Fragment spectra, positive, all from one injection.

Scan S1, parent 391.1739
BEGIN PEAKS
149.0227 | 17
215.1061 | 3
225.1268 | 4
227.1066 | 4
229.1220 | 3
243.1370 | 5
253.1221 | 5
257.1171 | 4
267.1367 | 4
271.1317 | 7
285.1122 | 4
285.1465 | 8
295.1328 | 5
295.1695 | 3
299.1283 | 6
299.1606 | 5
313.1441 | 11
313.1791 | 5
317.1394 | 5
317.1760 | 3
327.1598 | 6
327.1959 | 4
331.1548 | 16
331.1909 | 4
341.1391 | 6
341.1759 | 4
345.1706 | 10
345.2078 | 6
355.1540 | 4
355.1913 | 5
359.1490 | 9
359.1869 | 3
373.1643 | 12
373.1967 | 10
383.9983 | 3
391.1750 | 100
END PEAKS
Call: Ion formula C21H27O7+; adduct and structure open. A better scan would help confirm this. RT = 7.3 min

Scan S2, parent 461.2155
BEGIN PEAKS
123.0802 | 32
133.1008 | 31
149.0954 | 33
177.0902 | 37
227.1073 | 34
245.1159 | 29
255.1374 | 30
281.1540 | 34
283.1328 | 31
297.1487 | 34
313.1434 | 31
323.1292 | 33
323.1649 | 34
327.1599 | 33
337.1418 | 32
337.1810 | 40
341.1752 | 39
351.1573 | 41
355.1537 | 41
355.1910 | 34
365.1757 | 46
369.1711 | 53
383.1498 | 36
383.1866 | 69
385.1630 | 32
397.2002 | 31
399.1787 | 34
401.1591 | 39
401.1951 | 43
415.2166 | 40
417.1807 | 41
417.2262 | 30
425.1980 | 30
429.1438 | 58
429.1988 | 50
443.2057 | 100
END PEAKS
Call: Ion formula probably C25H33O8+. RT = 7.3 min

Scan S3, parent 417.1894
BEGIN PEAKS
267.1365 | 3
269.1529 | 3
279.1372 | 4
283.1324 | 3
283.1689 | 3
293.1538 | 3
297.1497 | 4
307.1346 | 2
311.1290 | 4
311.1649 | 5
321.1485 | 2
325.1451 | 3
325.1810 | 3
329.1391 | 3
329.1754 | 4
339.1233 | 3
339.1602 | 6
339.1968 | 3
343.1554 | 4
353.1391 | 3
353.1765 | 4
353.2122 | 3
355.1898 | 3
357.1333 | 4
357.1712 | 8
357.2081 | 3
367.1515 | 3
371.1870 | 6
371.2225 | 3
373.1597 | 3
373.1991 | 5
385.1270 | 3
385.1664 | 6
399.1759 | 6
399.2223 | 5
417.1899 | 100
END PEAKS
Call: Ion formula probably C23H29O7+. A better scan would help confirm this. RT = 7.4 min

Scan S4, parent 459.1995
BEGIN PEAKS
51.0177 | 3
51.0220 | 6 [C4H3+]
51.0259 | 2
161.0941 | 3
177.0893 | 2 [C11H13O2+]
245.1154 | 2 [C15H17O3+]
257.1158 | 2 [C16H17O3+]
279.1371 | 2 [C19H19O2+]
283.1327 | 3
293.1537 | 2
297.1468 | 3 [C19H21O3+]
311.1636 | 3 [C20H23O3+]
321.1508 | 4
325.1422 | 2 [C20H21O4+]
325.1799 | 2
337.1784 | 2 [C22H25O3+]
339.1566 | 3 [C21H23O4+]
349.1411 | 3 [C22H21O4+]
349.1781 | 3 [C23H25O3+]
353.1734 | 4 [C22H25O4+]
353.2102 | 4 [C23H29O3+]
363.1565 | 3 [C23H23O4+ (loss of C2H8O4)]
367.1526 | 3 [C22H23O5+ (loss of C3H8O3)]
367.1899 | 3
381.1659 | 6
381.2000 | 4
395.2207 | 3
397.1983 | 2 [C24H29O5+ (loss of CH2O3)]
399.1783 | 5 [C23H27O6+ (loss of C2H4O2)]
413.1937 | 3 [C24H29O6+ (loss of CH2O2)]
415.2113 | 5
423.2165 | 3
427.1717 | 7
441.1808 | 6
441.2334 | 4
459.1997 | 100 [precursor]
END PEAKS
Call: Ion formula probably C25H31O8+. A better scan would help confirm this. RT = 7.4 min

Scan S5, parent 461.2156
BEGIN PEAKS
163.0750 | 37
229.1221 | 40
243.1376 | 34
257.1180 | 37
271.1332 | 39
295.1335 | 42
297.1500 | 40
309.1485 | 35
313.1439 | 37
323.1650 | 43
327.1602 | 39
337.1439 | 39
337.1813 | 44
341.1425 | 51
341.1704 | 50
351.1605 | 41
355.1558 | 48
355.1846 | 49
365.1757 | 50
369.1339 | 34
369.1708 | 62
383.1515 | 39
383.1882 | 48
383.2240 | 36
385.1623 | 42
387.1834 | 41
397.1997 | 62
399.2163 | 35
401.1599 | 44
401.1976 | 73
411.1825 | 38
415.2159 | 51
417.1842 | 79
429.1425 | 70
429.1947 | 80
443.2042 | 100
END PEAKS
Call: Ion formula C25H33O8+; adduct and structure open. A better scan would help confirm this. RT = 7.4 min

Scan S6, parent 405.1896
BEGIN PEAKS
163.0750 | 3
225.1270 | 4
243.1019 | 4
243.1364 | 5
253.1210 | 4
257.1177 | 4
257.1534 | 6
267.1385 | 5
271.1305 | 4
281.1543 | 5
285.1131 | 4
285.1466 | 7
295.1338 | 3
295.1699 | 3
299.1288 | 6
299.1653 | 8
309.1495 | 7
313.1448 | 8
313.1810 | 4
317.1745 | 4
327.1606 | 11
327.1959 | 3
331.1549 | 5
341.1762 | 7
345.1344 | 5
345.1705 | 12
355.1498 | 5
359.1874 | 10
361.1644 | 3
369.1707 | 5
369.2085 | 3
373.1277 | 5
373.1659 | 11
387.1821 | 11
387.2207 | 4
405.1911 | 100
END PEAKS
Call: Ion formula probably C22H29O7+. A better scan would help confirm this. RT = 7.5 min

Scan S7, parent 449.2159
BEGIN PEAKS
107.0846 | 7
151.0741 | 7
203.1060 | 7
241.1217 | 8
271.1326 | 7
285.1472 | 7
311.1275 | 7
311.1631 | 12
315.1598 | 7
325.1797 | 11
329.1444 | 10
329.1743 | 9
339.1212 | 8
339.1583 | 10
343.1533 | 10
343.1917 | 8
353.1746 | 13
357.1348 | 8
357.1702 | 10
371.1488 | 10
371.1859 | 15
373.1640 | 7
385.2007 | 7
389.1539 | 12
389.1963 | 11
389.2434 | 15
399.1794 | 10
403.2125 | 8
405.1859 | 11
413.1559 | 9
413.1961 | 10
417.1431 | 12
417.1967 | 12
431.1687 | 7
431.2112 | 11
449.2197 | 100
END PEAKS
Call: Ion formula C24H33O8+; adduct and structure open. RT = 7.6 min

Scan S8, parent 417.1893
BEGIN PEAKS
255.1366 | 3 [C17H19O2+]
269.1517 | 3 [C18H21O2+]
279.1397 | 3
283.1310 | 3 [C18H19O3+]
283.1682 | 3 [C19H23O2+]
293.1521 | 3 [C20H21O2+]
297.1466 | 4 [C19H21O3+]
307.1686 | 3 [C21H23O2+]
311.1262 | 3 [C19H19O4+]
311.1628 | 6 [C20H23O3+]
311.1988 | 3 [C21H27O2+]
321.1469 | 3 [C21H21O3+ (loss of C2H8O4)]
325.1421 | 4 [C20H21O4+ (loss of C3H8O3)]
325.1781 | 4 [C21H25O3+ (loss of C2H4O4)]
329.1381 | 3
329.1740 | 3 [C20H25O4+ (loss of C3H4O3)]
339.1582 | 7 [C21H23O4+ (loss of C2H6O3)]
339.1954 | 4
341.1737 | 3 [C21H25O4+ (loss of C2H4O3)]
343.1529 | 4 [C20H23O5+ (loss of C3H6O2)]
343.1894 | 3 [C21H27O4+ (loss of C2H2O3)]
353.1743 | 4
353.2111 | 3
355.1866 | 3
357.1311 | 3 [C20H21O6+ (loss of C3H8O)]
357.1696 | 9
357.2059 | 4
367.1562 | 3
371.1846 | 7 [C22H27O5+ (loss of CH2O2)]
371.2227 | 4
373.1988 | 4 [C22H29O5+ (loss of CO2)]
381.2035 | 3
385.1628 | 8 [C22H25O6+ (loss of CH4O)]
399.1755 | 8
399.2200 | 6
417.1895 | 100 [precursor]
END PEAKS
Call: Ion formula probably C23H29O7+. A better scan would help confirm this. RT = 7.6 min

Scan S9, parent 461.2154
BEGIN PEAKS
123.0793 | 40 [C8H11O+]
135.0785 | 42
161.0944 | 42
239.1424 | 41 [C17H19O+]
269.1172 | 51
297.1471 | 56 [C19H21O3+]
309.1480 | 58 [C20H21O3+]
313.1408 | 44
323.1256 | 48
323.1630 | 70 [C21H23O3+]
337.1433 | 53
337.1781 | 50 [C22H25O3+]
341.1738 | 57 [C21H25O4+]
351.1575 | 51 [C22H23O4+]
355.1524 | 50 [C21H23O5+]
355.1903 | 51
365.1749 | 58
365.2107 | 43
369.1687 | 60 [C22H25O5+ (loss of C3H8O3)]
369.2052 | 44 [C23H29O4+ (loss of C2H4O4)]
379.1903 | 44
383.1846 | 93 [C23H27O5+ (loss of C2H6O3)]
383.2213 | 52
385.1607 | 45
387.1782 | 56 [C22H27O6+ (loss of C3H6O2)]
397.1997 | 50 [C24H29O5+ (loss of CH2O2 + H2O)]
399.2134 | 56
401.1575 | 54 [C22H25O7+ (loss of C3H8O)]
401.1978 | 100
411.1794 | 42 [C24H27O6+ (loss of CH6O2)]
417.1870 | 63
417.2261 | 49 [C24H33O6+ (loss of CO2)]
425.1924 | 54
429.1499 | 44
429.1910 | 84
443.2014 | 90
END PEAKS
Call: Ion formula probably C25H33O8+. RT = 7.8 min

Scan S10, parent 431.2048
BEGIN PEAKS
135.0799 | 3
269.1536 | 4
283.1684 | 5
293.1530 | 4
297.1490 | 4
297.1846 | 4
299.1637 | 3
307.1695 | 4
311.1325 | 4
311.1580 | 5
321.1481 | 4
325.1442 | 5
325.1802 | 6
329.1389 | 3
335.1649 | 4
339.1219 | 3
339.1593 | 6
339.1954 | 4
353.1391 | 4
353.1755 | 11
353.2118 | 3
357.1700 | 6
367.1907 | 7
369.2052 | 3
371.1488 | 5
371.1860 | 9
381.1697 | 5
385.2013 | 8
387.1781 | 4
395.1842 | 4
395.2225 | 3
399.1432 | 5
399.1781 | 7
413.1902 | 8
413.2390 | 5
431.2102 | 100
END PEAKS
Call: Losses from the precursor: CH4O to 399.1781. By mass alone: 135.0799 C9H11O+. RT = 7.8 min

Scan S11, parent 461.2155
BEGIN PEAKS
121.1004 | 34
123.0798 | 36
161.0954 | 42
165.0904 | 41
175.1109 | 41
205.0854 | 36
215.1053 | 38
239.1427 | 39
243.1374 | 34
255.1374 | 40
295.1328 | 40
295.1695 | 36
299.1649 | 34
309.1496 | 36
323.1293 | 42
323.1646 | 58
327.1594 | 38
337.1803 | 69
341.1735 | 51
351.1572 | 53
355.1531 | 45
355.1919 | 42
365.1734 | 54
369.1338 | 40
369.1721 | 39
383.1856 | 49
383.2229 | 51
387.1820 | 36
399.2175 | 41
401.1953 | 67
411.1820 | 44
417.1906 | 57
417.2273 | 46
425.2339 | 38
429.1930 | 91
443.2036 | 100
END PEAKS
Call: Ion formula C25H33O8+; adduct and structure open. RT = 7.8 min

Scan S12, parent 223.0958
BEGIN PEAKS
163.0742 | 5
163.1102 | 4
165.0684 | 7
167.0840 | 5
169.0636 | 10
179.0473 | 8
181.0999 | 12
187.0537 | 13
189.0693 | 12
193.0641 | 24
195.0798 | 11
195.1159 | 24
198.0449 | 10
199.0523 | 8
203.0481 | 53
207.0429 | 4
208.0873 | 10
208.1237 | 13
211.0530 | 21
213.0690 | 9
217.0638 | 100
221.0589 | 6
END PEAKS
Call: Ion formula C12H15O4+; adduct and structure open. A better scan would help confirm this. RT = 7.9 min

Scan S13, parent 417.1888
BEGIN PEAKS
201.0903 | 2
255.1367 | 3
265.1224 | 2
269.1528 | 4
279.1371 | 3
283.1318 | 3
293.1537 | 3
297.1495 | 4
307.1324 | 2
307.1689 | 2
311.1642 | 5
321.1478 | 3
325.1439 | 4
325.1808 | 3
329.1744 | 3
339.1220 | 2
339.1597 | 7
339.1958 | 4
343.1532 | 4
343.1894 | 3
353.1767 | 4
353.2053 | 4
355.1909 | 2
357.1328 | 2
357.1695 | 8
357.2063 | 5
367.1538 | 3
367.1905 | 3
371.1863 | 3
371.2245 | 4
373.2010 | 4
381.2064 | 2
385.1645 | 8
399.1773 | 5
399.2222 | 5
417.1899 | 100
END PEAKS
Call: Losses from the precursor: H2O to 399.1773, C6H10O5 to 255.1367. RT = 8.0 min

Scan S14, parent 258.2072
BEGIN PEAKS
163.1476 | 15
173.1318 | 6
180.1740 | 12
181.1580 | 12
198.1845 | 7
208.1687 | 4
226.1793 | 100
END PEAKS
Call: Not annotated. RT = 8.1 min

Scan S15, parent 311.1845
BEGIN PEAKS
209.1164 | 56 [C12H17O3+]
237.1113 | 100 [C13H17O4+ (loss of C4H10O)]
255.1217 | 16 [C13H19O5+ (loss of C4H8)]
END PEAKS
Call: Ion C17H27O5+, likely [M+H]+ of C17H26O5; structure open. RT = 8.1 min

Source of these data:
Source given for the study: environmental samples
MS platform: Q Exactive
Material: deep seawater dissolved organic matter
Setting: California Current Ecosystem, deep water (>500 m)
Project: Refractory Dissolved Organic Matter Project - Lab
Tags: dissolved organic matter
